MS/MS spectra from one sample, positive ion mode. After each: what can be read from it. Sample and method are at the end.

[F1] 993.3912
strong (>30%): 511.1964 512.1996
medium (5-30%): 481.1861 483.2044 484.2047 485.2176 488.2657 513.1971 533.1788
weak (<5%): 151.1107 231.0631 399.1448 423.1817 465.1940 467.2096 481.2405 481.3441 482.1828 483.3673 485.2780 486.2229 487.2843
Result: Best ion formula, uncertain: C48H65O22+. Eluted at 4.4 min.
Assigned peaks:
151.1107: C10H15O+
465.1940: C20H33O12+
481.1861: C20H33O13+
481.2405: C25H37O9+
484.2047: C27H32O8+•
485.2176: C20H37O13+
511.1964: C21H35O14+
513.1971: C17H37O17+

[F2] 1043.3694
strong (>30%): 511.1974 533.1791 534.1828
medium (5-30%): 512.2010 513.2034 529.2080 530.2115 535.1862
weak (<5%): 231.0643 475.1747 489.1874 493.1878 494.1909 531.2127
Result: Best ion formula, uncertain: C56H60NaO18+. This ion alone may not settle the call. Some main peaks are unassigned, so the spectrum may be mixed. Eluted at 4.4 min.

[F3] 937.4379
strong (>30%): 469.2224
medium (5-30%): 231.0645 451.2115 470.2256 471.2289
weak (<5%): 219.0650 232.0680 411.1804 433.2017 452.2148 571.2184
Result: Best ion formula, uncertain: C54H65O14+. This ion alone may not settle the call. Eluted at 4.4 min.
Assigned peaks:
231.0645: C13H11O4+
451.2115: C20H35O11+
469.2224: C20H37O12+

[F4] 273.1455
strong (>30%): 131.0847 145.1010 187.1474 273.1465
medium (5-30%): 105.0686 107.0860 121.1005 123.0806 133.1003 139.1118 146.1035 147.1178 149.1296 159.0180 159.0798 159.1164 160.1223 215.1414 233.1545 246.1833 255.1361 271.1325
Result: Small ions: 159.1164 C12H15+, 133.1003 C10H13+, 131.0847 C10H11+, 121.1005 C9H13+, 105.0686 C8H9+. Eluted at 4.2 min.

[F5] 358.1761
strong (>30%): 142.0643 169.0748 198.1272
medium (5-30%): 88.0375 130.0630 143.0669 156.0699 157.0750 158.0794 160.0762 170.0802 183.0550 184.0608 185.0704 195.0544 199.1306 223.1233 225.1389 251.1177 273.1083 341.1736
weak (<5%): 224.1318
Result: Tentatively Terezine E, CC(C)=CCc1cccc2c(CC(=NO)C(=O)NC(C)C(=O)O)c[nH]c12 (C19H23N3O4, [M+H]+). Eluted at 4.3 min.
Structure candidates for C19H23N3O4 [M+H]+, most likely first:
Terezine E, CC(C)=CCc1cccc2c(CC(=NO)C(=O)NC(C)C(=O)O)c[nH]c12: 0.52
none of these: 0.48
Assigned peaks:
142.0643: C10H8N+
157.0750: C10H9N2+
169.0748: C11H9N2+ loss of C8H15NO4
185.0704: C11H9N2O+ loss of C8H15NO3
195.0544: C12H7N2O+ loss of C7H17NO3
198.1272: C14H16N+ loss of C5H8N2O4

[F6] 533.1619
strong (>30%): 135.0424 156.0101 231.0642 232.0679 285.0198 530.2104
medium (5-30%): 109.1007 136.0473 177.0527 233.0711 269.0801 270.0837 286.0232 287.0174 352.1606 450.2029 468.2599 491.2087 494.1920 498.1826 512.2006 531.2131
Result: Small ions: 109.1007 C8H13+. Eluted at 4.3 min.

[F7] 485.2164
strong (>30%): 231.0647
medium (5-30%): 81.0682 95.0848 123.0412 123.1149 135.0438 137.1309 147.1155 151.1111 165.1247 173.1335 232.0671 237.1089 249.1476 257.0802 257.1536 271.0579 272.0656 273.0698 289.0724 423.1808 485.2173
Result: Best ion formula, uncertain: C27H33O8+. Eluted at 4.1 min.
Structure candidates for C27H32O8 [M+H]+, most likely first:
COc1ccc(-c2cc3c(c(=O)o2)CC2C(C)(CCC4(O)C(C)(C)OC(=O)C(O)CC24C)O3)cc1: 0.15
Arisugacin O, COc1ccc(-c2cc3c(c(=O)o2)CC2(O)C(C)(CCC4(O)C(C)(C)C(O)CC(=O)C24C)O3)cc1: 0.08
COc1ccc(-c2cc3c(c(=O)o2)CC2C(C)(CCC45OC(O)(OC4(C)C)C(O)CC25C)O3)cc1: 0.07
none of these: 0.70
Assigned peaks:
81.0682: C6H9+
95.0848: C7H11+
123.1149: C9H15+
135.0438: C8H7O2+
137.1309: C10H17+
147.1155: C11H15+
151.1111: C10H15O+
231.0647: C13H11O4+
237.1089: C13H17O4+
249.1476: C15H21O3+
257.0802: C15H13O4+
271.0579: C15H11O5+

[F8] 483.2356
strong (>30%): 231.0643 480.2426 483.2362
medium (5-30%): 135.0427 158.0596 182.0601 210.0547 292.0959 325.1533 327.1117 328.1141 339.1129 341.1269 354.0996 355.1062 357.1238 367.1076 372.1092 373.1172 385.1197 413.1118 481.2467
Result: No confident match or formula. Eluted at 4.5 min.

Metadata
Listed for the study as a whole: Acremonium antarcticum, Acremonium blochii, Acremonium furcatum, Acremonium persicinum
MS platform: impact HD
Preparation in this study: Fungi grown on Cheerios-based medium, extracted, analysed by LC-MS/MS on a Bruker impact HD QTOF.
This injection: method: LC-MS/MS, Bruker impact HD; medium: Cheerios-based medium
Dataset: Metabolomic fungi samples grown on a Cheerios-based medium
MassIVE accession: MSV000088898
